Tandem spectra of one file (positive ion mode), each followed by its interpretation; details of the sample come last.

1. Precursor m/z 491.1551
133.0650 3
137.0597 25 C8H9O2+
161.0596 10 C10H9O2+
189.0546 100 C11H9O3+
207.0648 4
299.0917 24 C17H15O5+ (C7H12O6 lost)
Result: Best ion formula, uncertain: C24H27O11+. Eluted at 362 s.

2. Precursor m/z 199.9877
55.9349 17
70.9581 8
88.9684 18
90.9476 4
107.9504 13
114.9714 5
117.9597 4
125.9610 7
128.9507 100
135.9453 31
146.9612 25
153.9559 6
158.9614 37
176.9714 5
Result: Likely inorganic or metal-containing ion. Eluted at 295 s.

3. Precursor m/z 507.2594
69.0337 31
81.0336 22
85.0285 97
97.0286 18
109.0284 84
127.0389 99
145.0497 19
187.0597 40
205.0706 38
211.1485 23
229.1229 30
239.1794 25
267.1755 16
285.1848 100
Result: Formula candidates: C27H39O9+, score 0.62. If C27H39O9+: main product ions: 285.1848 C19H25O2+, 239.1794 C18H23+, 229.1229 C15H17O2+, 211.1485 C16H19+, 205.0706 C8H13O6+, 187.0597 C8H11O5+, 145.0497 C6H9O4+, 127.0389 C6H7O3+, 109.0284 C6H5O2+, 97.0286 C5H5O2+, 85.0285 C4H5O2+, 81.0336 C5H5O+, 69.0337 C4H5O+. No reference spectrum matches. Eluted at 377 s.

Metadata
Organism or sample type: Paenibacillus peoriae
Acquired on: Q Exactive
Preparation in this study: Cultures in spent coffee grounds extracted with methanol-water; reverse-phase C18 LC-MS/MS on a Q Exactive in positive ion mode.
Extract: methanol-water 1:1
Time: 6 days
Method: C18 positive mode Q Exactive
Treatment: inoculated with Paenibacillus
Material: spent coffee grounds
Project: Paenibacillus in spent coffee grounds
Keywords: Paenibacillus, Coffee, Food
Accession: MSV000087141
